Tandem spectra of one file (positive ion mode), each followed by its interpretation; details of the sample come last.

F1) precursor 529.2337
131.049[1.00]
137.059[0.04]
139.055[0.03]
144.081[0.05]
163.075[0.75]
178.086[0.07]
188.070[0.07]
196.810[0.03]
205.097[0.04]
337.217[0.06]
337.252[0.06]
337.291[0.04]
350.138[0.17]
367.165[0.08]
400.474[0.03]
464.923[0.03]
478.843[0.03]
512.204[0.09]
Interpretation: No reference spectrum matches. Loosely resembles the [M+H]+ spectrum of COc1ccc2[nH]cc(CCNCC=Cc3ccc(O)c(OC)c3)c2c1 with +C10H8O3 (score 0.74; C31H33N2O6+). Formula candidates: C31H33N2O6+ (score 0.38, explains 74%). Observed at 5.7 min.

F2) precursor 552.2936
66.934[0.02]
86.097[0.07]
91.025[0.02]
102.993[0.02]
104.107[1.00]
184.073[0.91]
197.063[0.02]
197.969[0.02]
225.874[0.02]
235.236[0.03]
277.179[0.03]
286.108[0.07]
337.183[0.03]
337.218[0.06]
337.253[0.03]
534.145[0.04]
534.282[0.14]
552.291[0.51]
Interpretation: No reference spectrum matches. No confident formula. By mass alone: 104.107 C5H14NO+, 86.097 C5H12N+. Possible markers: 104.107 (choline). Observed at 5.6 min.

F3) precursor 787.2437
71.050[0.06] C4H7O+
85.029[0.11] C4H5O2+
129.054[0.03]
131.049[0.02]
163.075[0.04]
329.065[0.66] C17H13O7+
337.243[0.02]
479.133[1.00] C26H23O9+
Interpretation: Likely formula C38H42O18 ([M+H]+, ion C38H43O18+). Observed at 5.4 min.

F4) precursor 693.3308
313.892[0.04]
631.327[0.17] C29H52NaO13+ (CH2O3 lost)
647.322[0.11]
693.327[1.00] C30H54NaO16+ precursor
Interpretation: Likely formula C30H54O16 ([M+Na]+, ion C30H54NaO16+). This ion alone may not settle the call. Observed at 5.8 min.

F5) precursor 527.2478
69.053[0.03]
125.096[0.03] C8H13O+
130.065[0.03]
131.049[0.10] C9H7O+
137.060[0.09] C8H9O2+
161.059[0.04] C10H9O2+
163.075[0.07] C10H11O2+
200.067[0.03]
236.091[0.10]
245.064[0.08] C8H14NaO7+
279.193[0.10] C15H28NaO3+
289.052[0.06]
292.133[0.26]
337.229[0.05]
337.264[0.06]
365.149[0.05]
441.245[0.11] C21H38NaO8+ (C3H2O3 lost)
465.247[0.07] C23H38NaO8+ (CH2O3 lost)
483.255[0.59] C23H40NaO9+ (CO2 lost)
499.042[0.03]
509.239[0.18]
527.245[1.00] C24H40NaO11+ precursor
Interpretation: Tentative composition C24H40NaO11+. A better scan would help confirm this. Observed at 5.6 min.

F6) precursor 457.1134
85.029[0.06] C4H5O2+
91.055[0.54] C7H7+
131.050[0.06] C9H7O+
163.039[0.06] C9H7O3+
226.953[0.05]
233.046[0.06]
239.070[0.06] C15H11O3+
245.044[0.07] C13H9O5+
257.081[0.07] C15H13O4+
267.066[0.05] C16H11O4+
279.100[0.07]
293.081[0.27] C18H13O4+
317.081[0.09] C20H13O4+
335.091[1.00] C20H15O5+
337.240[0.10]
337.277[0.05]
353.101[0.26] C20H17O6+
378.956[0.05]
383.433[0.05]
413.177[0.05]
439.103[0.15] C23H19O9+ (H2O lost)
Interpretation: Tentative composition C23H21O10+. Observed at 5.6 min.

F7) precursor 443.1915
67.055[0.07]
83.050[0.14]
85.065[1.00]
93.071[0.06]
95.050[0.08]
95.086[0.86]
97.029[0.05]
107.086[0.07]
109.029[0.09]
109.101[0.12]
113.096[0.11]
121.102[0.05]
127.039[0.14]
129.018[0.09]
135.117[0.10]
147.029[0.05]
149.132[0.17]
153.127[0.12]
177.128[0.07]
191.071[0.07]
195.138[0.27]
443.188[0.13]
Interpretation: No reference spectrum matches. Formula candidates: C21H31O10+ (score 0.66, explains 93%); C22H27N4O6+ (score 0.33, explains 93%). If right, neutral C21H30O10, [M+H]+. If C21H31O10+: main product ions: 195.138 C12H19O2+, 191.071 C11H11O3+, 177.128 C12H17O+, 153.127 C10H17O+, 149.132 C11H17+, 147.029 C5H7O5+, 135.117 C10H15+, 129.018 C5H5O4+, 127.039 C6H7O3+, 121.102 C9H13+, 113.096 C7H13O+, 109.101 C8H13+, 109.029 C6H5O2+, 107.086 C8H11+, 97.029 C5H5O2+, 95.086 C7H11+, 95.050 C6H7O+, 93.071 C7H9+, 85.065 C5H9O+, 83.050 C5H7O+, 67.055 C5H7+. Observed at 5.4 min.

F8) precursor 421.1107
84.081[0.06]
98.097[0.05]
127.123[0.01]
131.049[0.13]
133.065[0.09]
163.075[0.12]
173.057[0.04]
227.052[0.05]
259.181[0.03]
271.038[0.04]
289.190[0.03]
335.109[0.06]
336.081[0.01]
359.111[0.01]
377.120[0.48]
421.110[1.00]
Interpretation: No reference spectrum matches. No confident formula. By mass alone: 98.097 C6H12N+, 84.081 C5H10N+. Observed at 5.3 min.

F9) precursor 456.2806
57.034[0.05] C3H5O+
71.050[0.50] C4H7O+
75.045[0.07] C3H7O2+
83.050[0.07] C5H7O+
85.029[1.00] C4H5O2+
97.029[0.04]
103.039[0.02]
111.045[0.06] C6H7O2+
127.039[0.07] C6H7O3+
129.055[0.60] C6H9O3+
131.049[0.03]
145.049[0.12] C6H9O4+
146.080[0.03]
147.065[0.29] C6H11O4+
150.135[0.02]
163.061[0.03]
164.092[0.05] C6H14NO4+
297.330[0.03]
337.198[0.03]
337.232[0.05]
337.265[0.03]
456.275[0.06] C20H42NO10+ precursor
Interpretation: Tentatively CCCCCCCCOC1OC(COC2OC(C)C(O)C(O)C2O)C(O)C(O)C1O or a related isomer (C20H38O10, [M+NH4]+). Likely class: Fatty Acyls. Observed at 5.6 min.
Structure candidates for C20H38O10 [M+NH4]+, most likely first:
- 0.07 CCCCCCCCOC1OC(COC2OC(C)C(O)C(O)C2O)C(O)C(O)C1O
- 0.04 CCCCCCCCOC1OC(CO)C(O)C(O)C1OC1OC(C)C(O)C(O)C1O
- 0.03 CCCCCCCCOC1OC(CO)C(O)C(OC2OC(C)C(O)C(O)C2O)C1O
- 0.86 something else

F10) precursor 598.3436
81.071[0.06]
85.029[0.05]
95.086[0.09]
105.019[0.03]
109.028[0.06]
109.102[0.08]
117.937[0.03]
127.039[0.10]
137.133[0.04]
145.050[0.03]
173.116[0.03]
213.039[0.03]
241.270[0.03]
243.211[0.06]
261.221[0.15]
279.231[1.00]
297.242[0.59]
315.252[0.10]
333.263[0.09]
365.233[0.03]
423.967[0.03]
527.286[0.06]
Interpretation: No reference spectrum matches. Formula candidates: C27H52NO13+ (score 0.66, explains 91%). If right, neutral C27H48O13, [M+NH4]+. If C27H52NO13+: peaks explained: 527.286 C27H43O10+, 333.263 C18H37O5+, 315.252 C18H35O4+, 297.242 C18H33O3+, 279.231 C18H31O2+, 261.221 C18H29O+, 243.211 C18H27+, 127.039 C6H7O3+, 109.102 C8H13+, 109.028 C6H5O2+, 95.086 C7H11+, 85.029 C4H5O2+, 81.071 C6H9+. Observed at 5.6 min.

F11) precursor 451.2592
84.081[0.22] C5H10N+
98.097[0.17] C6H12N+
103.054[0.03]
127.123[0.04]
131.049[1.00] C9H7O+
163.075[0.86] C10H11O2+
287.174[0.02]
289.190[0.24] C17H25N2O2+
Interpretation: Tentative composition C27H35N2O4+. Observed at 5.4 min.

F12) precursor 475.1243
91.055[1.00] C7H7+
97.029[0.05] C5H5O2+
131.049[0.04]
167.034[0.04]
191.034[0.09] C10H7O4+
233.044[0.15] C12H9O5+
239.070[0.05] C15H11O3+
245.044[0.06] C13H9O5+
251.070[0.04]
257.081[0.05] C15H13O4+
263.057[0.04]
293.080[0.49] C18H13O4+
311.090[0.18] C18H15O5+
317.079[0.05]
323.092[0.09] C19H15O5+
335.091[0.82] C20H15O5+
337.226[0.05]
337.260[0.06]
353.103[0.18] C20H17O6+
421.093[0.07] C23H17O8+ (3 H2O lost)
439.103[0.16] C23H19O9+ (2 H2O lost)
457.113[0.08] C23H21O10+ (H2O lost)
Interpretation: Tentative composition C23H23O11+. Observed at 5.6 min.

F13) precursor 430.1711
55.019[0.04] C3H3O+
69.034[0.11] C4H5O+
73.029[0.06] C3H5O2+
81.034[0.09] C5H5O+
85.029[0.81] C4H5O2+
87.008[0.12] C3H3O3+
97.029[0.28] C5H5O2+
99.044[0.15] C5H7O2+
105.018[0.41] C3H5O4+
108.045[0.10]
109.029[0.33] C6H5O2+
126.055[0.07]
127.039[1.00] C6H7O3+
129.018[0.03]
145.049[0.59] C6H9O4+
147.029[0.08] C5H7O5+
159.029[0.36] C6H7O5+
189.091[0.06] C12H13O2+
213.039[0.05] C9H9O6+
230.065[0.05] C9H12NO6+
231.050[0.22] C9H11O7+
248.076[0.06] C9H14NO7+
Interpretation: Tentatively C=CCc1ccc(OC2OC(COC(=O)CC(=O)O)C(O)C(O)C2O)c(OC)c1 or a related isomer (C19H24O10, [M+NH4]+). Observed at 5.5 min.
Structure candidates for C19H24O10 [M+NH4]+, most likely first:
- 0.26 C=CCc1ccc(OC2OC(COC(=O)CC(=O)O)C(O)C(O)C2O)c(OC)c1
- 0.74 something else

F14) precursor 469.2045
73.063[0.01]
75.884[0.02]
85.877[0.02]
107.086[0.03] C8H11+
131.049[0.03] C9H7O+
133.064[0.03] C9H9O+
163.075[0.02]
221.151[0.09] C12H22NaO2+
271.042[0.02]
279.240[0.02]
289.053[0.06] C9H14NaO9+
341.064[0.02]
365.195[0.03]
383.202[0.11]
407.200[0.09]
425.156[0.04]
425.214[0.57] C20H34NaO8+ (CO2 lost)
430.129[0.02]
451.193[0.30] C21H32NaO9+ (H2O lost)
469.203[1.00] C21H34NaO10+ precursor
Interpretation: Likely formula C21H34O10 ([M+Na]+, ion C21H34NaO10+). A better scan would help confirm this. Observed at 5.4 min.

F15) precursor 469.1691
69.070[0.03] C5H9+
69.089[0.02]
72.977[0.02]
133.065[0.03] C9H9O+
185.148[0.03]
189.045[0.02]
221.114[0.31] C11H18NaO3+
271.043[0.07] C9H12NaO8+
289.052[0.05] C9H14NaO9+
294.240[0.03]
347.360[0.03]
383.168[0.14] C17H28NaO8+ (C3H2O3 lost)
425.177[0.49] C19H30NaO9+ (CO2 lost)
469.168[1.00] C20H30NaO11+ precursor
Interpretation: Likely formula C20H30O11 ([M+Na]+, ion C20H30NaO11+). Observed at 5.7 min.

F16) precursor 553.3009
74.934[0.04]
97.065[0.07] C6H9O+
105.019[0.04] C3H5O4+
127.038[0.10] C6H7O3+
142.908[0.05]
184.074[0.06]
191.179[0.19] C14H23+
243.211[0.07] C18H27+
264.123[0.06]
269.226[0.21] C20H29+
287.237[1.00] C20H31O+
287.267[0.03]
337.276[0.10]
337.309[0.08] C22H41O2+
443.770[0.06]
541.627[0.06]
548.333[0.07]
548.699[0.05]
553.298[0.18] C29H45O10+ precursor
Interpretation: Tentative composition C29H45O10+. Observed at 5.8 min.

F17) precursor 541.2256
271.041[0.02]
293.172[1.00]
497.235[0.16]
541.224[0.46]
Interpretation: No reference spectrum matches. Formula candidates: C24H38NaO12+ (score 0.11, explains 94%). Observed at 5.4 min.

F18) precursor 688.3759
81.070[0.03]
85.029[0.06] C4H5O2+
95.086[0.03]
97.101[0.03]
109.028[0.06] C6H5O2+
109.101[0.08] C8H13+
123.117[0.06] C9H15+
127.039[0.14] C6H7O3+
135.116[0.03]
145.049[0.03]
149.133[0.03]
187.060[0.10] C8H11O5+
205.070[0.13] C8H13O6+
205.195[0.10] C15H25+
223.205[0.16] C15H27O+
233.189[0.03]
241.216[1.00] C15H29O2+
251.200[0.04]
269.211[0.36] C16H29O3+
287.221[0.15] C16H31O4+
305.231[0.24] C16H33O5+
473.274[0.05]
Interpretation: Tentatively CC(=O)OCC1OC(OCC(O)CCCCCCCCCCCCC(O)C(=O)O)C(O)C(O)C1OC1OC(CO)C(O)C(O)C1O or a related isomer (C30H54O16, [M+NH4]+). Observed at 5.8 min.
Structure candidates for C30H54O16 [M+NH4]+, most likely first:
- 0.16 CC(=O)OCC1OC(OCCC(O)CCCCCCCCCCCC(O)C(=O)O)C(O)C(O)C1OC1OC(CO)C(O)C(O)C1O
- 0.07 CC(=O)OCC1OC(OCC(O)CCCCCCCCCCCCC(O)C(=O)O)C(O)C(O)C1OC1OC(CO)C(O)C(O)C1O
- 0.04 CC(=O)OCC1OC(OC(CCCCCCCCCCCC(CO)OC2OC(CO)C(O)C(O)C2O)CC(=O)O)C(O)C(O)C1O
- 0.73 something else

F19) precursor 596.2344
85.029[0.08] C4H5O2+
95.027[0.06]
97.029[0.19] C5H5O2+
105.034[0.86] C7H5O+
109.029[0.10] C6H5O2+
123.044[0.17] C7H7O2+
127.039[0.37] C6H7O3+
131.050[0.08] C9H7O+
145.050[0.09] C6H9O4+
249.076[1.00] C13H13O5+
267.086[0.53] C13H15O6+
325.715[0.07]
337.217[0.11] C23H29O2+
337.252[0.18] C24H33O+
560.077[0.07]
585.737[0.08]
590.403[0.08]
Interpretation: Likely formula C28H34O13 ([M+NH4]+, ion C28H38NO13+). Likely class: Organooxygen compounds. Observed at 5.7 min.

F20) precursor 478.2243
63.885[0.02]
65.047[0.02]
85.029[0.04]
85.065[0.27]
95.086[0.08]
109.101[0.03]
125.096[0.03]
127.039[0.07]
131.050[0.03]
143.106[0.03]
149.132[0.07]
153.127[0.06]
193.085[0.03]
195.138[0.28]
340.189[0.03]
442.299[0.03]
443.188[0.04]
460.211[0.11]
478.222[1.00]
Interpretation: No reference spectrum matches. No confident formula. Mass differences fit H2O + NH3 to 443.188. By mass alone: 149.132 C11H17+, 127.039 C6H7O3+, 125.096 C8H13O+, 109.101 C8H13+, 95.086 C7H11+, 85.065 C5H9O+, 85.029 C4H5O2+. Observed at 5.4 min.

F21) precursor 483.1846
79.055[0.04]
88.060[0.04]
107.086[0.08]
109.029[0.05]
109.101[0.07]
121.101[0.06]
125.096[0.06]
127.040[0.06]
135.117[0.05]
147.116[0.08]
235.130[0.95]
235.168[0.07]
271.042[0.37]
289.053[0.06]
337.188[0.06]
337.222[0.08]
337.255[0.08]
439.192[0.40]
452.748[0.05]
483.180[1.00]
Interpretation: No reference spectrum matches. No confident formula. By mass alone: 147.116 C11H15+, 135.117 C10H15+, 127.040 C6H7O3+, 125.096 C8H13O+, 121.101 C9H13+, 109.101 C8H13+, 109.029 C6H5O2+, 107.086 C8H11+. Observed at 5.4 min.

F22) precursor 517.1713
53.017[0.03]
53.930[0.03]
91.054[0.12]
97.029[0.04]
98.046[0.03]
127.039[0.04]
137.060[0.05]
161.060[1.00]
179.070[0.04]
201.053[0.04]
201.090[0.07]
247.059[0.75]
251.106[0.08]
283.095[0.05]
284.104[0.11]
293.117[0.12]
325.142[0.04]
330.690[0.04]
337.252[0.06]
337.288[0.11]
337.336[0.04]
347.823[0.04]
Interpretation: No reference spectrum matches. Formula candidates: C26H29O11+ (score 0.40, explains 71%). By mass alone: 91.054 C7H7+. Observed at 5.8 min.

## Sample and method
Species: Alpinia officinarum
MS platform: Orbitrap Fusion
Study design: Survey of n-butanol extracts of many plant species and tissues (leaf, stem, flower) collected from a botanical garden, analysed by LC-MS/MS for plant peptides and metabolites. Each species and tissue is mostly a single extract, so the design does not support matched comparisons.
Material: stem
Setting: botanical garden, adult live plants
Data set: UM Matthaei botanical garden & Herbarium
Tags: Plant peptides
